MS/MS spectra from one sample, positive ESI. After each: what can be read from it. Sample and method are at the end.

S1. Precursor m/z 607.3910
439.2044/246 C26H32O4P+
495.2672/999 C30H40O4P+
551.3305/267 C34H48O4P+
What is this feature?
Likely formula C38H55O4P ([M+H]+, ion C38H56O4P+). Likely class: Organic phosphoric acids and derivatives. Confidence 0.88. Retention 21.1 min.
Ranked candidates for C38H55O4P [M+H]+: CC(C)(C)c1ccc(OP(=O)(Oc2ccc(C(C)(C)C)cc2C(C)(C)C)Oc2ccc(C(C)(C)C)cc2C(C)(C)C)cc1 (in silico), p=16% | (2-tert-butylphenyl) bis(2,4-ditert-butylphenyl) phosphate, CC(C)(C)c1ccc(OP(=O)(Oc2ccccc2C(C)(C)C)Oc2ccc(C(C)(C)C)cc2C(C)(C)C)c(C(C)(C)C)c1, p=4% | something else, p=80%

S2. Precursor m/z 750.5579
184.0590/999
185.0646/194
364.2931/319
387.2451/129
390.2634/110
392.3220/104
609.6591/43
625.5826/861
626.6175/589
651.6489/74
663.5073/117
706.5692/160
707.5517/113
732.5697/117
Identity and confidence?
Precursor loses HNCO to 707.5517, CO2 to 706.5692. Retention 21.1 min.

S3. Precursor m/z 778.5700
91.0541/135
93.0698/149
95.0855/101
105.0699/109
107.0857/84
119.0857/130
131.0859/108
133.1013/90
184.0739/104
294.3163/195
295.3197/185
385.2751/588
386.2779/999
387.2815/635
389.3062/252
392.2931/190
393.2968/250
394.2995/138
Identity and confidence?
By mass alone: 133.1013 C10H13+, 131.0859 C10H11+, 119.0857 C9H11+, 107.0857 C8H11+, 105.0699 C8H9+, 95.0855 C7H11+, 93.0698 C7H9+, 91.0541 C7H7+. Retention 21.5 min.

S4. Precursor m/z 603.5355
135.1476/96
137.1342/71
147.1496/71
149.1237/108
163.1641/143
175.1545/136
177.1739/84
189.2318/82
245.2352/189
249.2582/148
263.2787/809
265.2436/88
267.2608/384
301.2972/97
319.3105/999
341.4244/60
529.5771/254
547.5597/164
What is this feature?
Composition C39H71O4+; not identified further. A better scan would help confirm this. Retention 21.2 min.

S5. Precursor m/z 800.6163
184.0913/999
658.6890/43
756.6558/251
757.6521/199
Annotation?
Tentative composition C45H87NO8P+. A better scan would help confirm this. Some main peaks are unassigned, so the spectrum may be mixed. Retention 21.6 min.

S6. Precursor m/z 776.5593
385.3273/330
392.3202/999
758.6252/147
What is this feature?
Composition C45H79NO7P+; not identified further. A better scan would help confirm this. Confidence 0.97. Retention 21.4 min.

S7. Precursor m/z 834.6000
146.9822/390 C2H5NaO4P+
629.5521/220 C41H73O4+
651.5336/999
775.5264/577 C43H77NaO8P+
834.6011/317 C46H86NNaO8P+ (precursor)
Best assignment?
Tentative composition C46H86NNaO8P+. Likely class: Glycerophospholipids. Confidence 0.59. Retention 21.4 min.

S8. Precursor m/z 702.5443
339.3526/261
364.2607/999 C18H39NO4P+
390.3128/209 C21H45NO3P+
684.5773/181
Annotation?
Likely formula C39H76NO7P ([M+H]+, ion C39H77NO7P+). Likely class: Glycerophospholipids. Confidence 0.85. Retention 21.7 min.

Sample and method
Species: Homo sapiens
Acquired on: LTQ Velos ETD
Material: blood plasma
Method: LC-MS/MS lipidomics, positive mode
Study: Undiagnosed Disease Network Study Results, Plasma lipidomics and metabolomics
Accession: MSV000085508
